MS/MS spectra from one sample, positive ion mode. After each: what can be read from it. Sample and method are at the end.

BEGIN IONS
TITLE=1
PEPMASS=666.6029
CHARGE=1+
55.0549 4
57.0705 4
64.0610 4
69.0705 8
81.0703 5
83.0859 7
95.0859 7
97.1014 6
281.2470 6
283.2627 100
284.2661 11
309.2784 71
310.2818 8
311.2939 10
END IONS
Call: Low-mass fragments fit 97.1014 C7H13+, 95.0859 C7H11+, 83.0859 C6H11+, 81.0703 C6H9+, 69.0705 C5H9+. No confident formula. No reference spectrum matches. It comes off at 7.9 min.

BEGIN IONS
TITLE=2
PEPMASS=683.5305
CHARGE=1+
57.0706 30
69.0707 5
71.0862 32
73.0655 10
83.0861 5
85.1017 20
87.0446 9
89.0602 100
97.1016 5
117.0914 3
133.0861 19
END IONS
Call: Low-mass fragments fit 89.0602 C4H9O2+, 87.0446 C4H7O2+, 85.1017 C6H13+, 73.0655 C4H9O+, 71.0862 C5H11+, 57.0706 C4H9+. Commonly read as 89.0602 (polyethylene glycol unit), though other structures fit. No confident formula. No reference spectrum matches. It comes off at 8.1 min.

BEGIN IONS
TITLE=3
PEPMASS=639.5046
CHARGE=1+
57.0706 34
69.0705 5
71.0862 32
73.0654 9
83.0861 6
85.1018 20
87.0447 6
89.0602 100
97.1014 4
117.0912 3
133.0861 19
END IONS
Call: Low-mass fragments fit 89.0602 C4H9O2+, 87.0447 C4H7O2+, 85.1018 C6H13+, 83.0861 C6H11+, 73.0654 C4H9O+, 71.0862 C5H11+, 57.0706 C4H9+. Commonly read as 89.0602 (polyethylene glycol unit), though other structures fit. No confident formula. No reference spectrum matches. It comes off at 8.1 min.

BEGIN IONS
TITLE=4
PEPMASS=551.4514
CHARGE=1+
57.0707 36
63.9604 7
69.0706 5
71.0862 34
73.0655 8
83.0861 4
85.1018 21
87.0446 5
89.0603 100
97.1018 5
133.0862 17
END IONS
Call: Low-mass fragments fit 89.0603 C4H9O2+, 85.1018 C6H13+, 73.0655 C4H9O+, 71.0862 C5H11+, 57.0707 C4H9+. Commonly read as 89.0603 (polyethylene glycol unit), though other structures fit. No confident formula. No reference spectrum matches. It comes off at 8.2 min.

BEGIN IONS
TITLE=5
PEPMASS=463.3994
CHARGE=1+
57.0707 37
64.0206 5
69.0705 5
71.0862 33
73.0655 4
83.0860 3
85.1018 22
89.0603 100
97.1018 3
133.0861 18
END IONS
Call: Low-mass fragments fit 89.0603 C4H9O2+, 85.1018 C6H13+, 71.0862 C5H11+, 57.0707 C4H9+. Commonly read as 89.0603 (polyethylene glycol unit), though other structures fit. No confident formula. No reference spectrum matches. It comes off at 8.2 min.

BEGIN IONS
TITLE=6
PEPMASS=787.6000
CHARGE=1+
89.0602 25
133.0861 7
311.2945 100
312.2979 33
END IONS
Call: Best ion formula, uncertain: C40H84NO13+. What was isolated is the M+1 isotope of that ion. Estimated probability 0.69. It comes off at 8.3 min.

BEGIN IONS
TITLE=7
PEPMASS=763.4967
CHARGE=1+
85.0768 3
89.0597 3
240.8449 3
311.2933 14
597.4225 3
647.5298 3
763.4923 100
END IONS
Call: Low-mass fragments fit 89.0597 C4H9O2+, 85.0768 C4H9N2+. Commonly read as 89.0597 (polyethylene glycol unit), though other structures fit. No confident formula. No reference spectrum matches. It comes off at 8.3 min.

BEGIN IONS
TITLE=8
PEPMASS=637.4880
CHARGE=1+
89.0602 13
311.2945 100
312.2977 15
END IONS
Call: Low-mass fragments fit 89.0602 C4H9O2+. No confident formula. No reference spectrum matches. It comes off at 8.3 min.

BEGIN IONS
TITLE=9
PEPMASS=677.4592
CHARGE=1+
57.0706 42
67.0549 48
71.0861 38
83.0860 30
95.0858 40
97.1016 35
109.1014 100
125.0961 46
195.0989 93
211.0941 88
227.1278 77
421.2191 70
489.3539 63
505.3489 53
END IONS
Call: Low-mass fragments fit 109.1014 C8H13+, 97.1016 C7H13+, 95.0858 C7H11+, 83.0860 C6H11+, 71.0861 C5H11+, 67.0549 C5H7+, 57.0706 C4H9+. No confident formula. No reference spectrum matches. It comes off at 8.4 min.

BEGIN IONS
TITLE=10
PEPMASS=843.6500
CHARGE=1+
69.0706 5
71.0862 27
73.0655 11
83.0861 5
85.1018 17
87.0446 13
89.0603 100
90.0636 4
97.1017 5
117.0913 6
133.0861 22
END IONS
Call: Low-mass fragments fit 117.0913 C6H13O2+, 97.1017 C7H13+, 89.0603 C4H9O2+, 87.0446 C4H7O2+, 85.1018 C6H13+, 73.0655 C4H9O+, 71.0862 C5H11+. Commonly read as 89.0603 (polyethylene glycol unit), though other structures fit. No confident formula. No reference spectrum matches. It comes off at 8.6 min.

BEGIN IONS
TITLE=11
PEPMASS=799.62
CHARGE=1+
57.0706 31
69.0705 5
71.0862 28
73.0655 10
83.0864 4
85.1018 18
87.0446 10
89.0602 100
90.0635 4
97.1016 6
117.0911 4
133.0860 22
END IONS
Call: Low-mass fragments fit 97.1016 C7H13+, 89.0602 C4H9O2+, 87.0446 C4H7O2+, 85.1018 C6H13+, 73.0655 C4H9O+, 71.0862 C5H11+, 69.0705 C5H9+, 57.0706 C4H9+. Commonly read as 89.0602 (polyethylene glycol unit), though other structures fit. No confident formula. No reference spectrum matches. It comes off at 8.6 min.

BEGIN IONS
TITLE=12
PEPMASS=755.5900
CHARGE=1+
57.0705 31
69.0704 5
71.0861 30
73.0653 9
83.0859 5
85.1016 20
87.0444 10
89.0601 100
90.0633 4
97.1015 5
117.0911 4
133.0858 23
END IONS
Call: Low-mass fragments fit 97.1015 C7H13+, 89.0601 C4H9O2+, 87.0444 C4H7O2+, 85.1016 C6H13+, 73.0653 C4H9O+, 71.0861 C5H11+, 57.0705 C4H9+. Commonly read as 89.0601 (polyethylene glycol unit), though other structures fit. No confident formula. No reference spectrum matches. It comes off at 8.6 min.

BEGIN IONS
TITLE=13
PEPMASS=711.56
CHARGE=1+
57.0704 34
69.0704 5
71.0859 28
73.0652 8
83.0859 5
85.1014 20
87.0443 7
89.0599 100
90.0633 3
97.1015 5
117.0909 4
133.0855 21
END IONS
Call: Low-mass fragments fit 97.1015 C7H13+, 89.0599 C4H9O2+, 87.0443 C4H7O2+, 85.1014 C6H13+, 73.0652 C4H9O+, 71.0859 C5H11+, 69.0704 C5H9+, 57.0704 C4H9+. Commonly read as 89.0599 (polyethylene glycol unit), though other structures fit. No confident formula. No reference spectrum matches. It comes off at 8.6 min.

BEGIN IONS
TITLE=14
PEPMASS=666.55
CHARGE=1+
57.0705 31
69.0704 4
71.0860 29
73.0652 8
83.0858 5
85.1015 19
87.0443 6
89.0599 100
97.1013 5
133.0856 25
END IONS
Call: Low-mass fragments fit 97.1013 C7H13+, 89.0599 C4H9O2+, 87.0443 C4H7O2+, 85.1015 C6H13+, 83.0858 C6H11+, 73.0652 C4H9O+, 71.0860 C5H11+, 57.0705 C4H9+. Commonly read as 89.0599 (polyethylene glycol unit), though other structures fit. No confident formula. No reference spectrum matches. It comes off at 8.7 min.

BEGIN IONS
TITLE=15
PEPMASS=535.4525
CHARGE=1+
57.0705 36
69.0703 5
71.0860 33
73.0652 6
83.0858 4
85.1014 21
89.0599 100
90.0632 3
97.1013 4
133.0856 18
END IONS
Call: Low-mass fragments fit 89.0599 C4H9O2+, 85.1014 C6H13+, 73.0652 C4H9O+, 71.0860 C5H11+, 57.0705 C4H9+. Commonly read as 89.0599 (polyethylene glycol unit), though other structures fit. No confident formula. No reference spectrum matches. It comes off at 8.7 min.

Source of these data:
Organism or sample type: Euphorbiaceae
Instrument: Q-Exactive Plus
Preparation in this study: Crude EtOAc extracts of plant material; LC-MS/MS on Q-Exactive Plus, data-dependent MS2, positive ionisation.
Sample metadata: setting: New Caledonia; material: plant crude extract; method: Q-Exactive Plus, ddMS2, positive mode; extract: ethyl acetate
Data set: New Caledonian Euphorbiaceae part2
